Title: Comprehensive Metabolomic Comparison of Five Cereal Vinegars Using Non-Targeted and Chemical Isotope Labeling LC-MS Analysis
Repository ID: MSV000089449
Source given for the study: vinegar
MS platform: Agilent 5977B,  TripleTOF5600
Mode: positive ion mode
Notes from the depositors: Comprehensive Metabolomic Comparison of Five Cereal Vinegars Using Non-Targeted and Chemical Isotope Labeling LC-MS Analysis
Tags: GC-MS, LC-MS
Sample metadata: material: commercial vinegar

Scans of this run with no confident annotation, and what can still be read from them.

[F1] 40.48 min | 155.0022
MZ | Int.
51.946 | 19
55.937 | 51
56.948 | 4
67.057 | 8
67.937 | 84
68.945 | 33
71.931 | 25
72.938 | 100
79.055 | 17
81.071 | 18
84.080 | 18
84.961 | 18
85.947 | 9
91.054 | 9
Reads as inorganic or metal-containing ion.

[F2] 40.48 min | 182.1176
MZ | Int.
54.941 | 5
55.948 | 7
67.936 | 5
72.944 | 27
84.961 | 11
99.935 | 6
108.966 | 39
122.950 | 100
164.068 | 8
Ion formula probably C10H16NO2+. Much of the strong signal is not assigned to this ion.

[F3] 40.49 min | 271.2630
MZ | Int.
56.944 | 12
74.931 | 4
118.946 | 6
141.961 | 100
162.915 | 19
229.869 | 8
C17H35O2+; most likely C17H34O2 as [M+H]+. No structure assigned. Much of the strong signal is not assigned to this ion.

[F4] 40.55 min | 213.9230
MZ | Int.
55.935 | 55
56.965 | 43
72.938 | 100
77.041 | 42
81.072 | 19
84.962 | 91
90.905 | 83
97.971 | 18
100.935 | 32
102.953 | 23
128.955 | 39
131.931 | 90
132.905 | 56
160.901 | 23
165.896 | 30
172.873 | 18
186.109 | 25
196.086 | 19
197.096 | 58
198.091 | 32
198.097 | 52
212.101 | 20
Reads as inorganic or metal-containing ion.

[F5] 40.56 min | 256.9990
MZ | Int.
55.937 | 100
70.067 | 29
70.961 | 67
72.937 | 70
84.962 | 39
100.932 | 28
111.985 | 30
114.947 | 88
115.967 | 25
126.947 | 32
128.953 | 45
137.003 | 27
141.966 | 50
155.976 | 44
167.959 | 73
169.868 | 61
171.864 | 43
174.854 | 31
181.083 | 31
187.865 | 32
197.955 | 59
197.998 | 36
Reads as inorganic or metal-containing ion.

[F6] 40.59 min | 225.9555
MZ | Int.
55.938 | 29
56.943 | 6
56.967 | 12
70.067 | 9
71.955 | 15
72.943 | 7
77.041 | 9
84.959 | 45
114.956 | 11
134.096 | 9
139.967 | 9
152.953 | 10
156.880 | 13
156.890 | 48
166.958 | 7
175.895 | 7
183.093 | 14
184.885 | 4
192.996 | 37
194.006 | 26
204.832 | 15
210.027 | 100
Reads as inorganic or metal-containing ion.

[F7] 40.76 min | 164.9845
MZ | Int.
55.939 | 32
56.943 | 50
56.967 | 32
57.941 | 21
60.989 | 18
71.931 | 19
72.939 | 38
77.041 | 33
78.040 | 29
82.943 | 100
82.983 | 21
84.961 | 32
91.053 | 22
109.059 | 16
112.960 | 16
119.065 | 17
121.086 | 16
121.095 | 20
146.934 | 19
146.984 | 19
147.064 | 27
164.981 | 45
No confident match or formula.

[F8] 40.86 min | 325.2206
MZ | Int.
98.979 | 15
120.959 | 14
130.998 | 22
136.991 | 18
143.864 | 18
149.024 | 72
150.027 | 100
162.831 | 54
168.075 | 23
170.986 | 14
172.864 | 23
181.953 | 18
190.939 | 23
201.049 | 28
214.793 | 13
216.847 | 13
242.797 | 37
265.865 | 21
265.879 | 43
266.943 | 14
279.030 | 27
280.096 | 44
Ion formula probably C18H30NO4+. What was isolated is the M+1 isotope of that ion.

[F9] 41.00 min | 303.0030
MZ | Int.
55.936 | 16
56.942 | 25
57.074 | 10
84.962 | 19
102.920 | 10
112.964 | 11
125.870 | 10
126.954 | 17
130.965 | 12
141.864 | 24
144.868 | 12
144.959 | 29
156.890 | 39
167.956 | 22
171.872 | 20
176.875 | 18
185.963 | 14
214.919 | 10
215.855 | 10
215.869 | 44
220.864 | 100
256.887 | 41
Reads as inorganic or metal-containing ion.

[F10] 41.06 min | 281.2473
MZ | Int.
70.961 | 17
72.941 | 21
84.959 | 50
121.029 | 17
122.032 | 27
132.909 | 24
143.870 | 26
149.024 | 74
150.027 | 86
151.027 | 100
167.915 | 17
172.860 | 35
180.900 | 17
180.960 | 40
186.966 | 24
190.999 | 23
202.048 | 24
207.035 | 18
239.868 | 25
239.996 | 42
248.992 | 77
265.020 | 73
Ion formula probably C18H33O2+. Much of the strong signal is not assigned to this ion.

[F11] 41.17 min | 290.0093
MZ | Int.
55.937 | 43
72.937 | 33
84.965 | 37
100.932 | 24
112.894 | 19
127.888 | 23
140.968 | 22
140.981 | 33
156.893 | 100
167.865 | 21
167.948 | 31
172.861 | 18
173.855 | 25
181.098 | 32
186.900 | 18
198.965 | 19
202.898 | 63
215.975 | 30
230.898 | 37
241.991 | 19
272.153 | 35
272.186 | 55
Reads as inorganic or metal-containing ion.

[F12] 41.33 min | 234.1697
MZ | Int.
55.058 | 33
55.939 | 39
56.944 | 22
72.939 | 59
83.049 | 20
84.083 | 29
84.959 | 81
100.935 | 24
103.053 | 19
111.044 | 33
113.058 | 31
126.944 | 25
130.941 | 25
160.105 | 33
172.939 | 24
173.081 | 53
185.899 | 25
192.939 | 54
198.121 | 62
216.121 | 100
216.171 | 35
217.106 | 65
Ion formula probably C11H24NO4+. Much of the strong signal is not assigned to this ion.

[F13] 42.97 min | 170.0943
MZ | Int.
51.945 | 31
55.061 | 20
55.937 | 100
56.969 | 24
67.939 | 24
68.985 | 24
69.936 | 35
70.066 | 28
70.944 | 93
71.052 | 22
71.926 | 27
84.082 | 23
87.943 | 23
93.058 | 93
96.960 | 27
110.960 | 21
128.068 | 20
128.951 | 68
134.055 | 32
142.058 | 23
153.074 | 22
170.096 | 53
Low-mass fragments fit 70.066 C4H8N+.

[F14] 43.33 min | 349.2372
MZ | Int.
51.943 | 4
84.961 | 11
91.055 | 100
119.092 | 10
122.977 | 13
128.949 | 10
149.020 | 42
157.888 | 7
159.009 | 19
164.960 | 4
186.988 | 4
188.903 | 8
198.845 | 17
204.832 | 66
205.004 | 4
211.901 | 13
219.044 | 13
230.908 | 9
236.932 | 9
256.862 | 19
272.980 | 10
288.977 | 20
C21H33O4+; most likely C21H32O4 as [M+H]+. No structure assigned. Much of the strong signal is not assigned to this ion.

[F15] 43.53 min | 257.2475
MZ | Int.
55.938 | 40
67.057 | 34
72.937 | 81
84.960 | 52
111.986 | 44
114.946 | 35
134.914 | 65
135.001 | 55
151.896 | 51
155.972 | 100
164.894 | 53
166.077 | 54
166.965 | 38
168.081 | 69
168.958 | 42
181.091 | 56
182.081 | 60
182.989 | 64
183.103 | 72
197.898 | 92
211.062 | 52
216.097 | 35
Ion formula probably C16H33O2+. Much of the strong signal is not assigned to this ion.

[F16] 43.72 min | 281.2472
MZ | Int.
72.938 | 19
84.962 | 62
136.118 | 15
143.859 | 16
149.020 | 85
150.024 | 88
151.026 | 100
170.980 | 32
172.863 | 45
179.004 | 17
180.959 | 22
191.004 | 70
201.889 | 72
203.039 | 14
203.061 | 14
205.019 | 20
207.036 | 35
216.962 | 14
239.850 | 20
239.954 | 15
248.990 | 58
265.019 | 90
Ion formula probably C18H33O2+. Much of the strong signal is not assigned to this ion.

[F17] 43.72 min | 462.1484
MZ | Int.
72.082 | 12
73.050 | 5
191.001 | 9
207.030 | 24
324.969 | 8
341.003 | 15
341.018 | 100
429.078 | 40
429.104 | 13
Reads as siloxane background ion.

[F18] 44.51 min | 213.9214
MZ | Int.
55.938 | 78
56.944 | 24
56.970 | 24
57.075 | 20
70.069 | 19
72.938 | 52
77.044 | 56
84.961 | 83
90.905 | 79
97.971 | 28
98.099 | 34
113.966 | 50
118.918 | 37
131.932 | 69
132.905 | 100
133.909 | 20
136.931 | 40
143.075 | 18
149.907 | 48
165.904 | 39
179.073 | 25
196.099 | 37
Reads as inorganic or metal-containing ion.

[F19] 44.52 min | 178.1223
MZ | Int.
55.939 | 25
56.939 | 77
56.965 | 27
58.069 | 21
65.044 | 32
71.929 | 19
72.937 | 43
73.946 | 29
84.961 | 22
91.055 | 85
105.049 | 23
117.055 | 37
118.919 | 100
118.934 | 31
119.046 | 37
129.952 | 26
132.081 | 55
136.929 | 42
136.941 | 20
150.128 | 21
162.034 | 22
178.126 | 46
C11H16NO+; most likely C11H15NO as [M+H]+. No structure assigned. Much of the strong signal is not assigned to this ion.

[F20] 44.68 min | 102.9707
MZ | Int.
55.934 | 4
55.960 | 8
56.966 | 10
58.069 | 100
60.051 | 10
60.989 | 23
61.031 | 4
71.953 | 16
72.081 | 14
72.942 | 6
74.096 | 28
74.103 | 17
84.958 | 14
Not annotated.

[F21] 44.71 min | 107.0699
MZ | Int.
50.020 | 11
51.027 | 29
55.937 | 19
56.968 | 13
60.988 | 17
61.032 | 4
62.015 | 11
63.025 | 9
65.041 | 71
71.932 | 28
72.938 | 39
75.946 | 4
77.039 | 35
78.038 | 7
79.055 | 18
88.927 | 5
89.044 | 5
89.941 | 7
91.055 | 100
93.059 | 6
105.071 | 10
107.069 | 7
Ion formula probably C4H11O3+. This spectrum alone may not be enough to confirm it. Much of the strong signal is not assigned to this ion.
